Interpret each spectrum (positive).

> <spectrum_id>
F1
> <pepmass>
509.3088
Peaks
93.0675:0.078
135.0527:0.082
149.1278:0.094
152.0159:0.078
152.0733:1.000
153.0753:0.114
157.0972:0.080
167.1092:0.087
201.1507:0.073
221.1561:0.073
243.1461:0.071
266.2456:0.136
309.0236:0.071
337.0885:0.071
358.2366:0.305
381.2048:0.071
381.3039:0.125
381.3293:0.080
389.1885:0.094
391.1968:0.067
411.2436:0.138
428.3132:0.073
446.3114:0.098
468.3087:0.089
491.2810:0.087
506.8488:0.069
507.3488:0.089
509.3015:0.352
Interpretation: Fragments with one fitting formula: 149.1278 C6H17N2O2+. Eluted at 5.1 min.

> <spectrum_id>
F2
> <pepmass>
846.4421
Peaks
118.0901:0.063
119.0846:1.000 (C9H11+)
120.0886:0.061
129.0557:0.091
133.0712:0.056
135.0779:0.238
193.1202:0.047
281.1397:0.162 (C18H19NO2+•)
331.1817:0.057
357.1398:0.093 (C13H25O11+)
399.2120:0.047 (C31H27+)
412.7127:0.061
415.2117:0.976 (C24H31O6+)
416.2139:0.443
423.7439:0.047
432.2390:0.607 (C24H34NO6+)
433.2400:0.228
437.1193:0.047
437.1931:0.301 (C26H29O6+)
438.1903:0.087 (C25H28NO6+)
637.8699:0.058
652.3253:0.056 (C40H46NO7+)
694.2904:0.050
712.4247:0.048
825.6193:0.058
837.9618:0.053
843.3707:0.060
844.5411:0.048
Interpretation: Best ion formula, uncertain: C48H64NO12+. This ion alone may not settle the call. Estimated probability 0.68. Eluted at 5.2 min.

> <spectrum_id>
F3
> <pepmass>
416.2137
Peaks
119.0843:1.000 (C9H11+)
120.0874:0.138
135.0787:0.136 (C7H9N3+•)
136.0833:0.025
147.0616:0.030
281.1374:0.032
416.2136:0.025 (precursor)
Interpretation: Best ion formula, uncertain: C17H30N5O7+. The call may need more than this one scan. Estimated probability 0.53. Eluted at 5.2 min.

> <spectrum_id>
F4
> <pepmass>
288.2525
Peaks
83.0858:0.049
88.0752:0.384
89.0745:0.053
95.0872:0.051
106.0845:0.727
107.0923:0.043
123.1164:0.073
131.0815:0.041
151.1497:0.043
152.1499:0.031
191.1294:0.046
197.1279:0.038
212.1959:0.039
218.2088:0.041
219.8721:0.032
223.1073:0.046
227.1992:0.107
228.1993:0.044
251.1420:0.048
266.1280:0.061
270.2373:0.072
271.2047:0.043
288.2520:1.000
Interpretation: Composition C16H34NO3+; not identified further. This scan alone may not settle the call. Eluted at 5.2 min.

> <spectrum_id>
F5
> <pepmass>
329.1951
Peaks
79.0545:0.085 (C6H7+)
81.0698:0.055 (C6H9+)
93.0693:0.065 (C7H9+)
107.0852:0.116 (C8H11+)
121.0983:0.040
122.1021:0.037
149.1011:0.020
149.1322:1.000 (C11H17+)
150.1331:0.151
163.1524:0.023
167.1432:0.067 (C11H19O+)
169.1209:0.030
173.1235:0.021
189.1660:0.028
209.1577:0.030
210.1588:0.031
289.1657:0.042 (C14H25O6+ (loss of C3H4))
Interpretation: Ion C17H29O6+, likely [M+H]+ of C17H28O6; structure open. Class: Carboxylic acids and derivatives. Estimated probability 0.88. Eluted at 5.2 min.

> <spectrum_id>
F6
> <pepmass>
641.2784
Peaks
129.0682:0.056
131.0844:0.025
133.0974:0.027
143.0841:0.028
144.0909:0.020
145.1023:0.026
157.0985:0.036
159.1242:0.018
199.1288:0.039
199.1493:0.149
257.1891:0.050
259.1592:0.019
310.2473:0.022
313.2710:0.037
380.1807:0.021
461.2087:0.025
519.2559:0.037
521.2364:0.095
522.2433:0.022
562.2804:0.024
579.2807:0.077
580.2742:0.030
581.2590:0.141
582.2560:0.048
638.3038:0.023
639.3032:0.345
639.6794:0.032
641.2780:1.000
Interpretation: Losses from the precursor: C2H4O2 to 581.2590. Fragments with one fitting formula: 131.0844 C10H11+. Eluted at 5.2 min.

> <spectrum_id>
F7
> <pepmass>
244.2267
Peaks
83.0843:0.057
87.0405:0.063
95.0481:0.036
123.1143:0.075
143.1389:0.045
166.0910:0.041
169.1257:0.059
181.1569:0.047
184.1828:0.041
184.2076:0.199
184.8028:0.071
185.1143:0.041
191.0019:0.049
202.2162:1.000 (C12H28NO+ (loss of C2H2O))
203.2191:0.172
207.1728:0.032
209.0873:0.067
225.1856:0.045
226.2168:0.105 (C14H28NO+ (loss of H2O))
227.2225:0.041
244.2262:0.876 (precursor)
Interpretation: Ion C14H30NO2+, likely [M+H]+ of C14H29NO2; structure open. This scan alone may not settle the call. Estimated probability 0.89. Eluted at 5.2 min.
Structure candidates for C14H29NO2 [M+H]+, most likely first: N-(12-hydroxydodecyl)acetamide, CC(=O)NCCCCCCCCCCCCO 28%; N-[(11R)-11-hydroxydodecyl]acetamide, CC(=O)NCCCCCCCCCCC(C)O 6%; not listed 66%

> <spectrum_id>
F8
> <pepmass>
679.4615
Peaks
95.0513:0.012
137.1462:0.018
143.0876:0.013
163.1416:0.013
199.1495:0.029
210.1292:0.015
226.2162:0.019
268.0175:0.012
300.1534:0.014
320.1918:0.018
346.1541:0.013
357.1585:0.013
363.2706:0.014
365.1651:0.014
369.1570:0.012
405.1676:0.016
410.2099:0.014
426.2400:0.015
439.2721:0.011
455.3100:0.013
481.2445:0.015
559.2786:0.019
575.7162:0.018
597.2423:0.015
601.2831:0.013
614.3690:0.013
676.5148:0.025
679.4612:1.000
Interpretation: Best ion formula, uncertain: C33H68NaO12+. This ion alone may not settle the call. Eluted at 5.2 min.

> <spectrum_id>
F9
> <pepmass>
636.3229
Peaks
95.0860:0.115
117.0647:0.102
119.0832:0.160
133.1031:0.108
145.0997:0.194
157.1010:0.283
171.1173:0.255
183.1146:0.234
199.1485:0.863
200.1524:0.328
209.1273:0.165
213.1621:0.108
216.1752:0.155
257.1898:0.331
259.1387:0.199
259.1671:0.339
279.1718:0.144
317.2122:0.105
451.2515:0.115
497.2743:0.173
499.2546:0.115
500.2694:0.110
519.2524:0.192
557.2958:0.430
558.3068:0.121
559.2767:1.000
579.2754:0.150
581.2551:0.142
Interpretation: Fragments with one fitting formula: 171.1173 C13H15+, 157.1010 C12H13+, 117.0647 C4H9N2O2+, 95.0860 C7H11+. Eluted at 5.2 min.

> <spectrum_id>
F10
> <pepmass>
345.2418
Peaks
83.0493:0.009 (C5H7O+)
97.0640:0.170 (C6H9O+)
98.0664:0.012
109.0636:0.145 (C7H9O+)
110.0653:0.009
119.0861:0.008 (C9H11+)
121.1005:0.014 (C9H13+)
123.0795:0.021 (C8H11O+)
131.0848:0.012 (C10H11+)
135.1173:0.010 (C10H15+)
145.1032:0.014
159.1154:0.009
177.1232:0.013
178.1344:0.009
185.1277:0.009
203.1440:0.012
203.1760:0.013
213.1631:0.008 (C16H21+)
215.1803:0.010 (C16H23+)
253.1954:0.025 (C19H25+ (loss of C3H8O3))
271.2044:0.061 (C19H27O+ (loss of C3H6O2))
272.2086:0.011
281.2287:0.017
282.2257:0.012
299.2374:0.035 (C21H31O+ (loss of CH2O2))
327.2243:0.017
343.2732:0.010
345.2417:1.000 (precursor)
Interpretation: Tentatively 3-oxo-23,24-bisnor-4-cholenoate, CC(C(=O)O)C1CCC2C3CCC4=CC(=O)CCC4(C)C3CCC12C (C22H32O3, [M+H]+). Estimated probability 0.54. Eluted at 5.3 min.
Structure candidates for C22H32O3 [M+H]+, most likely first: 3-oxo-23,24-bisnor-4-cholenoate, CC(C(=O)O)C1CCC2C3CCC4=CC(=O)CCC4(C)C3CCC12C 54%; CC(O)(C=O)C1CCC2C3CCC4=CC(=O)CCC4(C)C3CCC21C 6%; Testosterone propionate, CCC(=O)OC1CCC2C3CC=C4CC(=O)CCC4(C)C3CCC12C 4%; not listed 36%

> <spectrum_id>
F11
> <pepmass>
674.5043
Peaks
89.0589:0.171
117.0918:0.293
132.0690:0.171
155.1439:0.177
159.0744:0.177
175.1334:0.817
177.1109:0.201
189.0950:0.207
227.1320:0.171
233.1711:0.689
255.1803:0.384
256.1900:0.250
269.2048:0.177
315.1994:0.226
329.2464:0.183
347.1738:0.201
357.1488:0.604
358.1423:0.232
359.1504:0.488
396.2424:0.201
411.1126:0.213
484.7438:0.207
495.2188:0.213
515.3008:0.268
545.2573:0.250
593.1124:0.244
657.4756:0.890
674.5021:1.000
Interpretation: Composition C33H72NO12+; not identified further. This scan alone may not settle the call. Eluted at 5.3 min.

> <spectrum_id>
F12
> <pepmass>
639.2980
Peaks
119.0851:0.057 (C9H11+)
128.0616:0.057 (C10H8+•)
145.0996:0.046
171.1106:0.058
199.1476:0.291 (C15H19+)
200.1480:0.056
221.1458:0.051
257.1778:0.062
259.1685:0.141 (C17H23O2+)
307.0649:0.046
307.1345:0.056 (C11H24NaO8+)
313.2738:0.084 (C19H37O3+)
320.1889:0.057
327.2125:0.051 (C16H32NaO5+)
333.2489:0.051
345.2052:0.070 (C21H29O4+)
399.2202:0.119 (C17H35O10+)
439.2623:0.062
459.3326:0.049
519.2377:0.050 (C22H40NaO12+)
551.2935:0.057
559.2739:0.100
579.2756:0.061 (C28H44NaO11+ (loss of C2H4O2))
580.2701:0.058
581.2659:0.057
632.6302:0.051
637.2913:0.062
639.2989:1.000 (precursor)
Interpretation: Best ion formula, uncertain: C30H48NaO13+. This scan alone may not settle the call. Estimated probability 0.78. Eluted at 5.3 min.

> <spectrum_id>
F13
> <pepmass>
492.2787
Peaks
81.0698:0.282 (C6H9+)
105.0714:0.155
107.0855:0.113 (C8H11+)
119.0873:0.207
133.1007:0.360 (C10H13+)
135.1151:0.139
147.1129:0.189
173.1334:0.111
175.1478:1.000 (C13H19+)
215.1808:0.243
233.1933:0.141
235.1691:0.324 (C15H23O2+)
293.2038:0.173
295.1798:0.115
315.1900:0.161
353.2370:0.171
355.2055:0.258
375.2138:0.382 (C22H31O5+)
413.2549:0.396 (C22H37O7+ (loss of CH5NO3))
415.2376:0.362
416.2373:0.207 (C21H36O8+•)
422.1436:0.119
426.1429:0.251
433.2256:0.161
435.2310:0.304
444.1454:0.145
446.1479:0.107
468.0328:0.103
Interpretation: Best ion formula, uncertain: C23H42NO10+. This scan alone may not settle the call. Estimated probability 0.78. Eluted at 5.3 min.

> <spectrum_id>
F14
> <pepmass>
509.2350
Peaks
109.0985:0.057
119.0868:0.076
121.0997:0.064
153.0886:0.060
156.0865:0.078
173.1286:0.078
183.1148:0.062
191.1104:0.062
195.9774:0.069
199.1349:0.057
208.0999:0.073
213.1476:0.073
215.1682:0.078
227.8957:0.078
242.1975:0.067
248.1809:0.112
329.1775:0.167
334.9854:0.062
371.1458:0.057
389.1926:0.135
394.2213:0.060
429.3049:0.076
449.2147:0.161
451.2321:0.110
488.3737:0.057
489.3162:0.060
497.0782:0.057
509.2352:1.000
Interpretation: Best ion formula, uncertain: C24H38NaO10+. This scan alone may not settle the call. Eluted at 5.3 min.

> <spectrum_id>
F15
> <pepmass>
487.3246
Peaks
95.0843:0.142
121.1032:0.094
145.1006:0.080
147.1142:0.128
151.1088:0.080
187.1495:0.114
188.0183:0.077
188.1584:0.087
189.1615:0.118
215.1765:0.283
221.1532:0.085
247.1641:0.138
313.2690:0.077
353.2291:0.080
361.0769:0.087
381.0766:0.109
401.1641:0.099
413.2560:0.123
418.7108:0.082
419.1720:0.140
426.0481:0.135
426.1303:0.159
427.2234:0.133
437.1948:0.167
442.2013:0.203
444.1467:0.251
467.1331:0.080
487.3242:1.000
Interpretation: Fragments with one fitting formula: 145.1006 C11H13+. Eluted at 5.3 min.

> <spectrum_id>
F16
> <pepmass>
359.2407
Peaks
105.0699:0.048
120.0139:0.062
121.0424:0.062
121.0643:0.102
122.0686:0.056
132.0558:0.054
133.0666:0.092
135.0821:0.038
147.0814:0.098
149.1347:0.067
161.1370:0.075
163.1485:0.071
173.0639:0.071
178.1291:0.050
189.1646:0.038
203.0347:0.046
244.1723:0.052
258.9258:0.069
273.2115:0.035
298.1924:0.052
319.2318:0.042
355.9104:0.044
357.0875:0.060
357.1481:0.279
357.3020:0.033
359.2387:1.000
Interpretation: Fragments with one fitting formula: 163.1485 C12H19+, 105.0699 C8H9+. Eluted at 5.3 min.

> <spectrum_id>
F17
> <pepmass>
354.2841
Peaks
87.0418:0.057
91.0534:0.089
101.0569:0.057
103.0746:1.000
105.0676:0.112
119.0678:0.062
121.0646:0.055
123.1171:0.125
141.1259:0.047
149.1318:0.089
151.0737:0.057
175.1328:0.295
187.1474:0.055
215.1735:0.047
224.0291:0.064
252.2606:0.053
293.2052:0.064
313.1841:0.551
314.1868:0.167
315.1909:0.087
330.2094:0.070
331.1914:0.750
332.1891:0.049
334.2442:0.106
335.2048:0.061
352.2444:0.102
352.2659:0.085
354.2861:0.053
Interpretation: Best ion formula, uncertain: C17H40NO6+. This scan alone may not settle the call. Some main peaks are unassigned, so the spectrum may be mixed. Eluted at 5.3 min.

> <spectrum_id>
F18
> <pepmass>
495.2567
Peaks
87.0443:0.061 (C4H7O2+)
93.0733:0.066
95.0836:0.118
115.0550:0.045 (C9H7+)
119.0856:0.071 (C9H11+)
133.0922:0.051
145.0888:0.052
147.1146:0.090
162.0646:0.054
173.1315:0.094 (C13H17+)
175.1481:0.207 (C13H19+)
191.1435:0.044 (C13H19O+)
235.1679:0.055
255.1772:0.047
295.1925:0.126
315.1857:0.146
355.2207:0.057
375.2159:0.232 (C22H31O5+)
377.1854:0.051
378.1956:0.059
415.2268:0.079 (C19H36NaO8+ (loss of C5H4O))
435.2323:0.178 (C22H36NaO7+ (loss of C2H4O2))
436.2379:0.051
437.2144:0.160
451.1485:0.062
472.1632:0.045
493.2419:0.062
495.2533:1.000 (precursor)
Interpretation: Best ion formula, uncertain: C24H40NaO9+. This scan alone may not settle the call. Estimated probability 0.80. Eluted at 5.3 min.

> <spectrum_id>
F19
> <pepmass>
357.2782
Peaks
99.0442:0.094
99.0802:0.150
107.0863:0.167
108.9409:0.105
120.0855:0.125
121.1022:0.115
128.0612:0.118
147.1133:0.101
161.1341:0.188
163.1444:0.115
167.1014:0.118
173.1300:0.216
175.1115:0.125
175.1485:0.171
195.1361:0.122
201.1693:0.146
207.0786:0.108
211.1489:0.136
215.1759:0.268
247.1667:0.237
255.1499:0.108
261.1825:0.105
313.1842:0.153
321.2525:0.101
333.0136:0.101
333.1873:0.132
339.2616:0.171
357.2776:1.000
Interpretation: Composition C24H37O2+; not identified further. Eluted at 5.3 min.

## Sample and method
Species: Homo sapiens
Mass spectrometer: maXis
Study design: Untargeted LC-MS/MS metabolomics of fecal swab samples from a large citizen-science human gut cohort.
Material: feces
Extract: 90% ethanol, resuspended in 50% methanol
Clinical group: healthy
Data set: AmericanGut3K dataset
Keywords: Fecal
Repository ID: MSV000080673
